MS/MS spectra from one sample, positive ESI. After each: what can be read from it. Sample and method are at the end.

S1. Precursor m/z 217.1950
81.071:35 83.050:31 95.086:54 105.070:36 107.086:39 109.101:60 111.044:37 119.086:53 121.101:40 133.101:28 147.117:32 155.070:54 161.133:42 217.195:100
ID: Tentative composition C16H25+. (p = 0.81). Collision energy 27.5.
Assigned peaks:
  217.195 C16H25+ (precursor)
  161.133 C12H17+ (C4H8 lost)
  147.117 C11H15+ (C5H10 lost)
  133.101 C10H13+ (C6H12 lost)
  121.101 C9H13+ (C7H12 lost)
  119.086 C9H11+ (C7H14 lost)
  109.101 C8H13+ (C8H12 lost)
  107.086 C8H11+ (C8H14 lost)
  105.070 C8H9+ (C8H16 lost)
  95.086 C7H11+ (C9H14 lost)
  81.071 C6H9+ (C10H16 lost)

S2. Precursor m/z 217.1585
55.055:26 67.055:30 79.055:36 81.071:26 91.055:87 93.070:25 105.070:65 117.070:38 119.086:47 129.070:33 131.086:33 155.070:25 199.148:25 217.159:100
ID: Tentatively 9-phenyl nonanoic acid, O=C(O)CCCCCCCCc1ccccc1 (C15H22O2, [M+H-H2O]+). (p = 0.65). Collision energy 27.5.
Assigned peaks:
  217.159 C15H21O+ (precursor)
  199.148 C15H19+ (H2O lost)
  131.086 C10H11+ (C5H10O lost)
  129.070 C10H9+ (C5H12O lost)
  119.086 C9H11+ (C6H10O lost)
  117.070 C9H9+ (C6H12O lost)
  105.070 C8H9+ (C7H12O lost)
  93.070 C7H9+ (C8H12O lost)
  91.055 C7H7+ (C8H14O lost)
  81.071 C6H9+ (C9H12O lost)
  79.055 C6H7+ (C9H14O lost)
  67.055 C5H7+ (C10H14O lost)
  55.055 C4H7+ (C11H14O lost)
Possible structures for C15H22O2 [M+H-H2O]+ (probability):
  9-phenyl nonanoic acid, O=C(O)CCCCCCCCc1ccccc1: 0.65
  something else: 0.35

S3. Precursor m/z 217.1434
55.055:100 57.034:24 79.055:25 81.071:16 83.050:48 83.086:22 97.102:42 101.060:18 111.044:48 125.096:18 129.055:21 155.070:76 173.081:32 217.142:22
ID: Tentatively the lipid MG 8:1 (C11H20O4, [M+H]+). (p = 0.55). Collision energy 27.5.
Assigned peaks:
  217.142 C11H21O4+ (precursor)
  173.081 C8H13O4+ (C3H8 lost)
  155.070 C8H11O3+ (C3H10O lost)
  129.055 C6H9O3+ (C5H12O lost)
  125.096 C8H13O+ (C3H8O3 lost)
  111.044 C6H7O2+ (C5H14O2 lost)
  101.060 C5H9O2+ (C6H12O2 lost)
  97.102 C7H13+ (C4H8O4 lost)
  83.086 C6H11+ (C5H10O4 lost)
  83.050 C5H7O+ (C6H14O3 lost)
  81.071 C6H9+ (C5H12O4 lost)
  79.055 C6H7+ (C5H14O4 lost)
  57.034 C3H5O+ (C8H16O3 lost)
  55.055 C4H7+ (C7H14O4 lost)

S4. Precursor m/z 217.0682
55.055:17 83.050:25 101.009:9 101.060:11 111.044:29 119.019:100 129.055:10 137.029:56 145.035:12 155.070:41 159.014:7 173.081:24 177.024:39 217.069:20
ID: Tentative composition C7H14NaO6+. The call may need more than this one scan. Some main peaks are unassigned, so the spectrum may be mixed. Collision energy 27.5.

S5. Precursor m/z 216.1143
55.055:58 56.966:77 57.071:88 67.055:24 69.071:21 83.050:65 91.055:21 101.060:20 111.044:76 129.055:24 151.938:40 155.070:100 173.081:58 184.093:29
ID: Small ions: 91.055 C7H7+, 83.050 C5H7O+, 67.055 C5H7+. Formula: undetermined. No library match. Collision energy 27.5.

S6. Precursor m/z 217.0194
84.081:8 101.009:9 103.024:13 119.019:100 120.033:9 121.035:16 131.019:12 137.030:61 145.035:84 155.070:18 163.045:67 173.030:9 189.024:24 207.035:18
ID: Neutral losses: CO to 189.024, C3H2O3 to 131.019. Formula: undetermined. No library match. Collision energy 27.5.

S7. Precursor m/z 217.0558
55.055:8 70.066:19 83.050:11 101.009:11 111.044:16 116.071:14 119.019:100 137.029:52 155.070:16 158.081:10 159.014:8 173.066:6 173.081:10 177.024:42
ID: Formula: undetermined. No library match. Collision energy 27.5.

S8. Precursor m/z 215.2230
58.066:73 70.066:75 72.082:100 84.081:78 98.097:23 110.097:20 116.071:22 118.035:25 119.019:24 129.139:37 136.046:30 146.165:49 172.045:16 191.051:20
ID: Likely formula C11H26N4 ([M+H]+, ion C11H27N4+). (p = 0.81). Collision energy 27.5.
Assigned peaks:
  146.165 C7H20N3+ (C4H7N lost)
  129.139 C7H17N2+ (C4H10N2 lost)
  110.097 C7H12N+ (C4H15N3 lost)
  98.097 C6H12N+ (C5H15N3 lost)
  84.081 C5H10N+ (C6H17N3 lost)
  72.082 C4H10N+ (C7H17N3 lost)
  70.066 C4H8N+ (C7H19N3 lost)
  58.066 C3H8N+ (C8H19N3 lost)
Possible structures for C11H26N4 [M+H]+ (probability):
  1,4,8,12-tetrazacyclopentadecane, C1CNCCCNCCNCCCNC1: 0.15
  CN1CCCNCCNCCCNCC1: 0.09
  11-methyl-1,4,7,11-tetrazacyclotetradecane, CN1CCCNCCNCCNCCC1: 0.03
  something else: 0.73

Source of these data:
Source given for the study: Cucurbita moschata
Instrument: Q Exactive
Project: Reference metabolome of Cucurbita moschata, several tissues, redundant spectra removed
